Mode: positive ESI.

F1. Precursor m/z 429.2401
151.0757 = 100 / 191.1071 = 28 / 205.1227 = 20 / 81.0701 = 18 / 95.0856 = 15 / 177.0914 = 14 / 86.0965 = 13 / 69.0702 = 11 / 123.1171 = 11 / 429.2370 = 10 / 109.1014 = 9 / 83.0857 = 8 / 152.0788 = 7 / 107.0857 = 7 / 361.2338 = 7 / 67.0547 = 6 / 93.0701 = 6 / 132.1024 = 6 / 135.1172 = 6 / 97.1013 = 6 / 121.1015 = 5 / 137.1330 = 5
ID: Low-mass fragments fit 135.1172 C10H15+, 132.1024 C6H14NO2+, 123.1171 C9H15+, 109.1014 C8H13+, 107.0857 C8H11+, 97.1013 C7H13+, 95.0856 C7H11+, 93.0701 C7H9+, 86.0965 C5H12N+, 83.0857 C6H11+, 81.0701 C6H9+, 69.0702 C5H9+, 67.0547 C5H7+. Formula candidates: C24H33N2O5+ (score 0.13, explains 93%). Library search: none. tR 5.0 min.

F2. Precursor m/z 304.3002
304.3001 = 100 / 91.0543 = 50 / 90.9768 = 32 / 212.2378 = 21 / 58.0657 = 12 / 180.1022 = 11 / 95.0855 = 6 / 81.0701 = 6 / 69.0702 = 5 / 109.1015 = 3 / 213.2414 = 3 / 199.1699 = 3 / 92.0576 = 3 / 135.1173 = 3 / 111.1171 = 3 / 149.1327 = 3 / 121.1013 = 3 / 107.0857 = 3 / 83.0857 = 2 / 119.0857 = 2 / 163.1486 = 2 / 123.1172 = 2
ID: Likely Benzododecinium, CCCCCCCCCCCC[N+](C)(C)Cc1ccccc1 or a close isomer (C21H38N, [M]+). tR 5.1 min.
Candidates for C21H38N [M]+, with the chance of each: Benzododecinium, CCCCCCCCCCCC[N+](C)(C)Cc1ccccc1 0.86; none of these 0.14
Peak assignments: 58.0657 = C3H8N+; 69.0702 = C5H9+; 81.0701 = C6H9+; 83.0857 = C6H11+; 91.0543 = C7H7+; 95.0855 = C7H11+; 107.0857 = C8H11+; 109.1015 = C8H13+; 111.1171 = C8H15+; 119.0857 = C9H11+; 121.1013 = C9H13+; 135.1173 = C10H15+; 149.1327 = C11H17+; 212.2378 = C14H30N+ loss of C7H8; 304.3001 = precursor

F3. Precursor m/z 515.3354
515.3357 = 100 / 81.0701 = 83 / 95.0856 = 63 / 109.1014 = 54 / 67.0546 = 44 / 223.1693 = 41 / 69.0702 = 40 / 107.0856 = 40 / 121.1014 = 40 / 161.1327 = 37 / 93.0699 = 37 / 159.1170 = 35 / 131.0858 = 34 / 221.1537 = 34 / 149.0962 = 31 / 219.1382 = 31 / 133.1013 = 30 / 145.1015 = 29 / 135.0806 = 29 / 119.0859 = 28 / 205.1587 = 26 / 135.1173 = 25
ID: Ion C29H48NaO6+, likely [M+Na]+ of C29H48O6; structure open. This ion alone may not settle the call. tR 5.1 min.
Peak assignments: 67.0546 = C5H7+; 69.0702 = C5H9+; 81.0701 = C6H9+; 93.0699 = C7H9+; 95.0856 = C7H11+; 107.0856 = C8H11+; 109.1014 = C8H13+; 119.0859 = C9H11+; 121.1014 = C9H13+; 131.0858 = C10H11+; 133.1013 = C10H13+; 135.0806 = C9H11O+; 135.1173 = C10H15+; 145.1015 = C11H13+; 149.0962 = C10H13O+; 159.1170 = C12H15+; 161.1327 = C12H17+; 205.1587 = C14H21O+; 219.1382 = C14H19O2+; 221.1537 = C14H21O2+; 223.1693 = C14H23O2+; 515.3357 = precursor

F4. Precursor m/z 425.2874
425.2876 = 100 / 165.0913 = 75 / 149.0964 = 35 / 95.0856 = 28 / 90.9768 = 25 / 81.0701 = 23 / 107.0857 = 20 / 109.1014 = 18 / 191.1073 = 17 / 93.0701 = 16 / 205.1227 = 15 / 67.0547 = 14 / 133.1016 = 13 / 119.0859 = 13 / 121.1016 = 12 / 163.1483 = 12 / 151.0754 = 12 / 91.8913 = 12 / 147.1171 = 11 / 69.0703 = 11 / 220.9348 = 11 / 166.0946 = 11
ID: Low-mass fragments fit 163.1483 C12H19+, 149.0964 C10H13O+, 147.1171 C11H15+, 133.1016 C10H13+, 121.1016 C9H13+, 119.0859 C9H11+, 109.1014 C8H13+, 107.0857 C8H11+, 95.0856 C7H11+, 93.0701 C7H9+, 81.0701 C6H9+, 69.0703 C5H9+, 67.0547 C5H7+. Formula candidates: C22H42NaO6+ (score 0.08, explains 86%). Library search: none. tR 5.2 min.

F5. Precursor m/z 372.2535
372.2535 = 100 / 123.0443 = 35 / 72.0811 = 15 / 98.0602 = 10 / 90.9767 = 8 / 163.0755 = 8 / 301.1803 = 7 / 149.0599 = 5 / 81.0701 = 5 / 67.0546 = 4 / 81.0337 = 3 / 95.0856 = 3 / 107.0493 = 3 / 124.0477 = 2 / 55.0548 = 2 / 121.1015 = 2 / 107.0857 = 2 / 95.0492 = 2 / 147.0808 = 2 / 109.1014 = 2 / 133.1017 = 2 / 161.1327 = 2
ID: Ion C23H34NO3+, likely [M+H]+ of C23H33NO3; structure open. tR 5.2 min.
Candidates for C23H33NO3 [M+H]+, with the chance of each: O=C(C=CC=CCCCCCCCCc1ccc(O)c(O)c1)N1CCCC1 (in silico) 0.17; none of these 0.83
Peak assignments: 55.0548 = C4H7+; 67.0546 = C5H7+; 72.0811 = C4H10N+; 81.0337 = C5H5O+; 81.0701 = C6H9+; 95.0492 = C6H7O+; 95.0856 = C7H11+; 98.0602 = C5H8NO+; 107.0493 = C7H7O+; 107.0857 = C8H11+; 109.1014 = C8H13+; 121.1015 = C9H13+; 123.0443 = C7H7O2+; 133.1017 = C10H13+; 147.0808 = C10H11O+; 149.0599 = C9H9O2+; 161.1327 = C12H17+; 163.0755 = C10H11O2+; 301.1803 = C19H25O3+ loss of C4H9N; 372.2535 = precursor

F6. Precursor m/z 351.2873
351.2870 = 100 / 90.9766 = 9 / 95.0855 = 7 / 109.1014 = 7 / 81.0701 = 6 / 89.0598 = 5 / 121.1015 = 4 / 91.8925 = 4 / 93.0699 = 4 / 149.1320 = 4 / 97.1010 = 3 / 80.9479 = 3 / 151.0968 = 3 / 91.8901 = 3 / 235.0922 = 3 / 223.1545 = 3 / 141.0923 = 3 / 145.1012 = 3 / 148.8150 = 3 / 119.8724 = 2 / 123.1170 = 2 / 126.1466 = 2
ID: Low-mass fragments fit 151.0968 C6H15O4+, 145.1012 C11H13+, 123.1170 C9H15+, 121.1015 C9H13+, 109.1014 C8H13+, 97.1010 C7H13+, 95.0855 C7H11+, 93.0699 C7H9+, 89.0598 C4H9O2+, 81.0701 C6H9+. Possible markers: 89.0598 (polyethylene glycol unit). Formula: undetermined. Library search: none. tR 5.3 min.

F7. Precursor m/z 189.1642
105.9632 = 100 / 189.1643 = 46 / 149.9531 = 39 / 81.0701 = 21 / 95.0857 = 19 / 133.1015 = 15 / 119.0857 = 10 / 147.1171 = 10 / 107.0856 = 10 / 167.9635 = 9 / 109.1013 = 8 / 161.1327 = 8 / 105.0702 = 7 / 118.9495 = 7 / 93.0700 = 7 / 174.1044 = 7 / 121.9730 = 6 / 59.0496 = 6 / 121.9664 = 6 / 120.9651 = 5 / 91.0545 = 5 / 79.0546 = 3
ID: Composition C14H21+; not identified further. tR 5.4 min.

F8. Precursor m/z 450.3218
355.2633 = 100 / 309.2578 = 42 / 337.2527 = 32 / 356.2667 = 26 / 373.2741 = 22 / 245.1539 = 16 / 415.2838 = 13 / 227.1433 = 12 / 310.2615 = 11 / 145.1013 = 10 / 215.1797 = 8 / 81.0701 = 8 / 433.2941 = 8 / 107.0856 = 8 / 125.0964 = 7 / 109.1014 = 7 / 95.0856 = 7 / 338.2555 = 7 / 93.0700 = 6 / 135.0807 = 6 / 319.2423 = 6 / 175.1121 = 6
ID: Tentatively CC(=O)OC1CCC2(C)C(CCC3C2CC(=O)C2(C)C(C(C)CCC(=O)O)CCC32)C1 (C26H40O5, [M+NH4]+). tR 5.5 min.
Candidates for C26H40O5 [M+NH4]+, with the chance of each: CC(=O)OC1CCC2(C)C(CCC3C2CC(=O)C2(C)C(C(C)CCC(=O)O)CCC32)C1 0.53; CC(=O)OC1CCC2(C)C(CC(=O)C3C2CCC2(C)C(C(C)CCC(=O)O)CCC32)C1 0.03; none of these 0.44
Peak assignments: 81.0701 = C6H9+; 93.0700 = C7H9+; 95.0856 = C7H11+; 107.0856 = C8H11+; 109.1014 = C8H13+; 125.0964 = C8H13O+; 135.0807 = C9H11O+; 145.1013 = C11H13+; 175.1121 = C12H15O+; 215.1797 = C16H23+; 227.1433 = C16H19O+; 245.1539 = C16H21O2+; 309.2578 = C23H33+; 319.2423 = C24H31+; 337.2527 = C24H33O+; 355.2633 = C24H35O2+ loss of C2H9NO3; 373.2741 = C24H37O3+ loss of C2H7NO2; 415.2838 = C26H39O4+ loss of H2O + NH3; 433.2941 = C26H41O5+ loss of NH3

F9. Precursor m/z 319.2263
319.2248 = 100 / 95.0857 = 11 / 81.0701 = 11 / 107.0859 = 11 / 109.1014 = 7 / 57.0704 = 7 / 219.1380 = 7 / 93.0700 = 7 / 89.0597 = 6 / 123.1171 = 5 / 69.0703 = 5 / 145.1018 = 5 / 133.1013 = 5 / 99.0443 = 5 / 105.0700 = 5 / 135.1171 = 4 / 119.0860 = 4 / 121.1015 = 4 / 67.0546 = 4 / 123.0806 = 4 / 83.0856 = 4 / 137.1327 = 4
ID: Formula candidates: C20H31O3+ (score 0.75, explains 100%). Assuming C20H31O3+: fragments: 219.1380 C14H19O2+, 145.1018 C11H13+, 137.1327 C10H17+, 135.1171 C10H15+, 133.1013 C10H13+, 123.1171 C9H15+, 123.0806 C8H11O+, 121.1015 C9H13+, 119.0860 C9H11+, 109.1014 C8H13+, 107.0859 C8H11+, 105.0700 C8H9+, 99.0443 C5H7O2+, 95.0857 C7H11+, 93.0700 C7H9+, 83.0856 C6H11+, 81.0701 C6H9+, 69.0703 C5H9+, 67.0546 C5H7+, 57.0704 C4H9+. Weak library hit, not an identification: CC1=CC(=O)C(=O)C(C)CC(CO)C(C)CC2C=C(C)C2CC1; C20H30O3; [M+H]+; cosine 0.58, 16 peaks. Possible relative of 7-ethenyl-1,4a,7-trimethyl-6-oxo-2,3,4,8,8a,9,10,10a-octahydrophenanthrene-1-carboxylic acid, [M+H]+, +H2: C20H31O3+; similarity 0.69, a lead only. tR 5.7 min.

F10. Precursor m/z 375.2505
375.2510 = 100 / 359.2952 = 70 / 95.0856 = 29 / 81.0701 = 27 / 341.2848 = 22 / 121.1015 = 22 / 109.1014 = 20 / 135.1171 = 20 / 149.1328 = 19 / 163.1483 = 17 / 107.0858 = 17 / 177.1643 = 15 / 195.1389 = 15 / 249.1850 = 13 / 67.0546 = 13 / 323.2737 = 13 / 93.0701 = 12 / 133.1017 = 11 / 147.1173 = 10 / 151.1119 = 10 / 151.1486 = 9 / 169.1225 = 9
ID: Ion C21H36NaO4+, likely [M+Na]+ of C21H36O4; structure open. This ion alone may not settle the call. tR 5.8 min.
Peak assignments: 67.0546 = C5H7+; 81.0701 = C6H9+; 93.0701 = C7H9+; 95.0856 = C7H11+; 107.0858 = C8H11+; 109.1014 = C8H13+; 121.1015 = C9H13+; 133.1017 = C10H13+; 135.1171 = C10H15+; 147.1173 = C11H15+; 149.1328 = C11H17+; 151.1119 = C10H15O+; 151.1486 = C11H19+; 163.1483 = C12H19+; 169.1225 = C10H17O2+; 177.1643 = C13H21+; 195.1389 = C12H19O2+; 249.1850 = C16H25O2+; 375.2510 = precursor

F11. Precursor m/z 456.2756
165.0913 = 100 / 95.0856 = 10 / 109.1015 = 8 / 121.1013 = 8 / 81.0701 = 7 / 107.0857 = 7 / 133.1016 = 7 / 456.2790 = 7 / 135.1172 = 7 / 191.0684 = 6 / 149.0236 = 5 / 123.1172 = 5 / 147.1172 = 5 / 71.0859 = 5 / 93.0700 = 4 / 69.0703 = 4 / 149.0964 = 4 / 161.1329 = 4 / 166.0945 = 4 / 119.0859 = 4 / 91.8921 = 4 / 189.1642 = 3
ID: Formula candidates: C27H38NO5+ (score 0.60, explains 89%). Assuming C27H38NO5+: fragments: 165.0913 C10H13O2+, 149.0964 C10H13O+, 149.0236 C8H5O3+, 147.1172 C11H15+, 135.1172 C10H15+, 133.1016 C10H13+, 123.1172 C9H15+, 121.1013 C9H13+, 109.1015 C8H13+, 107.0857 C8H11+, 95.0856 C7H11+, 93.0700 C7H9+, 81.0701 C6H9+, 71.0859 C5H11+, 69.0703 C5H9+. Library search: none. tR 5.8 min.

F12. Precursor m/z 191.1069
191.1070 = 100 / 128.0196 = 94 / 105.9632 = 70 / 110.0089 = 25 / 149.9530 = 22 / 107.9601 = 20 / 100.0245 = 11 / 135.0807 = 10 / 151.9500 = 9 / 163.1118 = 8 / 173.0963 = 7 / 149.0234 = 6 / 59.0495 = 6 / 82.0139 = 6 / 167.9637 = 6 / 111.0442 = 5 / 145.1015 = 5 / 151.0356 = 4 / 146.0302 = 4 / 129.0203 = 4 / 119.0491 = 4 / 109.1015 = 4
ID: Best ion formula, uncertain: C12H15O2+. Possibly formed in the source. Some main peaks are unassigned, so the spectrum may be mixed. tR 5.8 min.

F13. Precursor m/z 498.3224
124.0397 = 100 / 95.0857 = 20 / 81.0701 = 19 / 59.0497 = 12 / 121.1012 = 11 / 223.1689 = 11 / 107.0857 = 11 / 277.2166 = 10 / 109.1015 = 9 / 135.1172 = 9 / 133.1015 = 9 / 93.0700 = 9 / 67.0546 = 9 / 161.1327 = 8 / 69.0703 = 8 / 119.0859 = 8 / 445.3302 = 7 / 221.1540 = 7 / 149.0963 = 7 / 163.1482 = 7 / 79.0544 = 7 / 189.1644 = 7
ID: Best ion formula, uncertain: C30H44NO5+. This scan alone may not settle the call. tR 5.8 min.
Candidates for C30H43NO5 [M+H]+, with the chance of each: CC(CCC(=O)O)C1CCC2C3C(O)CC4CC(OC(=O)c5ccncc5)CCC4(C)C3CCC12C (in silico) 0.06; CC(CCC(=O)O)C1CCC2C3C(O)CC4CC(OC(=O)c5cccnc5)CCC4(C)C3CCC12C (in silico) 0.04; none of these 0.90
Peak assignments: 59.0497 = C3H7O+; 67.0546 = C5H7+; 69.0703 = C5H9+; 79.0544 = C6H7+; 81.0701 = C6H9+; 93.0700 = C7H9+; 95.0857 = C7H11+; 107.0857 = C8H11+; 109.1015 = C8H13+; 119.0859 = C9H11+; 121.1012 = C9H13+; 124.0397 = C6H6NO2+; 133.1015 = C10H13+; 135.1172 = C10H15+; 149.0963 = C10H13O+; 161.1327 = C12H17+; 163.1482 = C12H19+; 189.1644 = C14H21+; 221.1540 = C14H21O2+; 223.1689 = C14H23O2+; 277.2166 = C18H29O2+

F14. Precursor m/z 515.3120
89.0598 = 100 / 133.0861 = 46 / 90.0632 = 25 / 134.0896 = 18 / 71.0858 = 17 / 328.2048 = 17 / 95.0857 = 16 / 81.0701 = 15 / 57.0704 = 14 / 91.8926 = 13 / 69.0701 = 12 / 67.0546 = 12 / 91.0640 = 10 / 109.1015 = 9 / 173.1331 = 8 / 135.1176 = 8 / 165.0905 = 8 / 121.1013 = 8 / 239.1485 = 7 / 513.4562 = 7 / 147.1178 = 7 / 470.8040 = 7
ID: Low-mass fragments fit 173.1331 C13H17+, 135.1176 C10H15+, 133.0861 C6H13O3+, 121.1013 C9H13+, 109.1015 C8H13+, 95.0857 C7H11+, 89.0598 C4H9O2+, 81.0701 C6H9+, 71.0858 C5H11+, 69.0701 C5H9+, 67.0546 C5H7+, 57.0704 C4H9+. Possible markers: 133.0861 (polyethylene glycol unit), 89.0598 (polyethylene glycol unit). Formula candidates: C29H43N2O6+ (score 0.32, explains 73%). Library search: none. tR 5.9 min.

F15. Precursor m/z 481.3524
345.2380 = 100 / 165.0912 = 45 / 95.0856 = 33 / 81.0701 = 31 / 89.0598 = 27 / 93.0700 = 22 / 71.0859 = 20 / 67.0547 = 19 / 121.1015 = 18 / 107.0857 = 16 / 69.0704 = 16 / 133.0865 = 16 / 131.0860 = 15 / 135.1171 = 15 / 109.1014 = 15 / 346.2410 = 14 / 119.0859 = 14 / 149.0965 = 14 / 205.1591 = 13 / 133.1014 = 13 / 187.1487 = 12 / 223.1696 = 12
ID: Best ion formula, uncertain: C28H49O6+. This spectrum alone may not be enough to confirm it. tR 5.9 min.
Peak assignments: 67.0547 = C5H7+; 69.0704 = C5H9+; 71.0859 = C5H11+; 81.0701 = C6H9+; 93.0700 = C7H9+; 95.0856 = C7H11+; 107.0857 = C8H11+; 109.1014 = C8H13+; 119.0859 = C9H11+; 121.1015 = C9H13+; 131.0860 = C10H11+; 133.1014 = C10H13+; 135.1171 = C10H15+; 149.0965 = C10H13O+; 165.0912 = C10H13O2+; 187.1487 = C14H19+; 205.1591 = C14H21O+; 223.1696 = C14H23O2+

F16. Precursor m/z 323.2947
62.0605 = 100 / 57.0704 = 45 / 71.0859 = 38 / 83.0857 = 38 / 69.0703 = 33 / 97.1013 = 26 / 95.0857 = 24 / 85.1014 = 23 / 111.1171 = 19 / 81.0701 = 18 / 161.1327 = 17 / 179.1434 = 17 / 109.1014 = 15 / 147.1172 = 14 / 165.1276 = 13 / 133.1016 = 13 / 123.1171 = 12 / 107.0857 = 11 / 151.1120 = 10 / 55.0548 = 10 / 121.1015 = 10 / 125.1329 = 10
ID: Composition C21H39O2+; not identified further. tR 6.0 min.
Peak assignments: 55.0548 = C4H7+; 57.0704 = C4H9+; 69.0703 = C5H9+; 71.0859 = C5H11+; 81.0701 = C6H9+; 83.0857 = C6H11+; 85.1014 = C6H13+; 95.0857 = C7H11+; 97.1013 = C7H13+; 107.0857 = C8H11+; 109.1014 = C8H13+; 111.1171 = C8H15+; 121.1015 = C9H13+; 123.1171 = C9H15+; 125.1329 = C9H17+; 133.1016 = C10H13+; 147.1172 = C11H15+; 151.1120 = C10H15O+; 161.1327 = C12H17+; 165.1276 = C11H17O+; 179.1434 = C12H19O+

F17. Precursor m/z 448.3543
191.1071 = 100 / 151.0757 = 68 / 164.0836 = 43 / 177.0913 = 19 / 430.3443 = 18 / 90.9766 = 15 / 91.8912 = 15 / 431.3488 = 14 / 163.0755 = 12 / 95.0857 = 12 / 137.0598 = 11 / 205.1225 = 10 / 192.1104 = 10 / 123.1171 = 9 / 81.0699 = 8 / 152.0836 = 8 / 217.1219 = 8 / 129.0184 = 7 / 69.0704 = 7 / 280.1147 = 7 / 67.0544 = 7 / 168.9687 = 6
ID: Mass differences fit H2O to 430.3443. Low-mass fragments fit 129.0184 C5H5O4+, 123.1171 C9H15+, 95.0857 C7H11+, 81.0699 C6H9+, 69.0704 C5H9+, 67.0544 C5H7+. Formula candidates: C26H46N3O3+ (score 0.30, explains 75%); C24H51NO4P+ (score 0.20, explains 75%). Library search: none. tR 6.2 min.

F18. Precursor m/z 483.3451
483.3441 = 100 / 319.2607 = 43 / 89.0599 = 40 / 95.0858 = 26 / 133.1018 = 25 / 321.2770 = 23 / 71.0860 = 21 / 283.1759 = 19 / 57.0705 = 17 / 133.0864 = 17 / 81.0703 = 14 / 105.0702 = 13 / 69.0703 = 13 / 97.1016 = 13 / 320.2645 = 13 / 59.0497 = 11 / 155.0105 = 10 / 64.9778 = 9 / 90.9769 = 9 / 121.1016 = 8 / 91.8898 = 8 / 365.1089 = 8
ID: Best ion formula, uncertain: C29H48NaO4+. tR 6.2 min.
Peak assignments: 57.0705 = C4H9+; 59.0497 = C3H7O+; 69.0703 = C5H9+; 71.0860 = C5H11+; 81.0703 = C6H9+; 95.0858 = C7H11+; 97.1016 = C7H13+; 105.0702 = C8H9+; 121.1016 = C9H13+; 133.1018 = C10H13+; 319.2607 = C19H36NaO2+; 321.2770 = C19H38NaO2+; 483.3441 = precursor

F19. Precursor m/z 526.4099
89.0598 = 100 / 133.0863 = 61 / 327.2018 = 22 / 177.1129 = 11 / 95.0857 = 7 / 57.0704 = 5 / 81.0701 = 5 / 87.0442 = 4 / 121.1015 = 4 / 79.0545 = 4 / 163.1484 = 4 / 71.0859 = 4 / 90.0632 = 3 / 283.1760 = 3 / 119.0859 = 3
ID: Ion C30H56NO6+, likely [M+NH4]+ of C30H52O6; structure open. tR 6.2 min.
Peak assignments: 57.0704 = C4H9+; 81.0701 = C6H9+; 87.0442 = C4H7O2+; 95.0857 = C7H11+; 121.1015 = C9H13+

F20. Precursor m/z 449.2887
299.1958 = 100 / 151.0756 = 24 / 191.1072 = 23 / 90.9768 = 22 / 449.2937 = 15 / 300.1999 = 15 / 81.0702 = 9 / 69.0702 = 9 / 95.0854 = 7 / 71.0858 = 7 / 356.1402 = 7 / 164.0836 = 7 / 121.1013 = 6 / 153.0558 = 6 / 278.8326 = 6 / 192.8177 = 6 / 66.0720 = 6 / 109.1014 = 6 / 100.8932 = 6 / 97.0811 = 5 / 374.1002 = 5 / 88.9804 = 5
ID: Best ion formula, uncertain: C24H42NaO6+. This ion alone may not settle the call. tR 6.3 min.

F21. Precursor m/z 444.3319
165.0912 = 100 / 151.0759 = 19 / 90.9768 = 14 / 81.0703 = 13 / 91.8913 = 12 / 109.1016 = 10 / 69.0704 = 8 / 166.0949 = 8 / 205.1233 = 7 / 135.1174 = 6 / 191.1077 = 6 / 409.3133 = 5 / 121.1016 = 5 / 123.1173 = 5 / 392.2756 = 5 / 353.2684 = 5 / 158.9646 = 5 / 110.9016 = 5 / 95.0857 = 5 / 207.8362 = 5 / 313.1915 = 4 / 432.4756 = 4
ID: Best ion formula, uncertain: C24H46NO6+. tR 6.3 min.
Peak assignments: 69.0704 = C5H9+; 81.0703 = C6H9+; 95.0857 = C7H11+; 109.1016 = C8H13+; 121.1016 = C9H13+; 123.1173 = C9H15+; 135.1174 = C10H15+; 151.0759 = C9H11O2+; 165.0912 = C10H13O2+; 191.1077 = C12H15O2+; 205.1233 = C13H17O2+; 353.2684 = C21H37O4+ loss of C3H9NO2

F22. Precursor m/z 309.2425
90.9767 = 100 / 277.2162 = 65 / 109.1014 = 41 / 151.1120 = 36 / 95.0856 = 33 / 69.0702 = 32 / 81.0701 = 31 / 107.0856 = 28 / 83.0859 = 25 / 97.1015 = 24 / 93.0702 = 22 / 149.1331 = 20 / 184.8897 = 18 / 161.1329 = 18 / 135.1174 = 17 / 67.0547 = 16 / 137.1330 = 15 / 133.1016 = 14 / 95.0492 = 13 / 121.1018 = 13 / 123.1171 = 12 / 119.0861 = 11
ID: Composition C19H33O3+; not identified further. tR 6.4 min.
Peak assignments: 67.0547 = C5H7+; 69.0702 = C5H9+; 81.0701 = C6H9+; 83.0859 = C6H11+; 93.0702 = C7H9+; 95.0492 = C6H7O+; 95.0856 = C7H11+; 97.1015 = C7H13+; 107.0856 = C8H11+; 109.1014 = C8H13+; 119.0861 = C9H11+; 121.1018 = C9H13+; 123.1171 = C9H15+; 133.1016 = C10H13+; 135.1174 = C10H15+; 137.1330 = C10H17+; 149.1331 = C11H17+; 151.1120 = C10H15O+; 161.1329 = C12H17+; 277.2162 = C18H29O2+ loss of CH4O

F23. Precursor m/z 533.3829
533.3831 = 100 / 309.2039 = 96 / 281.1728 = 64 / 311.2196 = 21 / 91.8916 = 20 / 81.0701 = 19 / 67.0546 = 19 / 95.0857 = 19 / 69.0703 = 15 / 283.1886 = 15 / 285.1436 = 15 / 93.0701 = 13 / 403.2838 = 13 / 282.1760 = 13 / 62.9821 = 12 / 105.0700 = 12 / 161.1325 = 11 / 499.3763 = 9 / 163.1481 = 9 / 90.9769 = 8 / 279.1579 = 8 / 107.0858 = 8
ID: Low-mass fragments fit 163.1481 C12H19+, 161.1325 C12H17+, 107.0858 C8H11+, 105.0700 C8H9+, 95.0857 C7H11+, 93.0701 C7H9+, 81.0701 C6H9+, 69.0703 C5H9+, 67.0546 C5H7+. Formula: undetermined. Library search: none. tR 6.6 min.

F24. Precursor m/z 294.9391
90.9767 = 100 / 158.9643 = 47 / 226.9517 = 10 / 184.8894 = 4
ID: Likely inorganic or metal-containing ion. tR 8.3 min.

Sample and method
Sample origin: Homo sapiens
Instrument: Q Exactive
Study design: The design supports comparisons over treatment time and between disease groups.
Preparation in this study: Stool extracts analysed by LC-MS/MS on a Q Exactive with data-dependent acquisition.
Material: feces
Clinical group: ulcerative colitis
Time: week 2
Title: Untargeted Metabolomics Samples UCSD
Tags: untargeted metabolomics, LCMS
Repository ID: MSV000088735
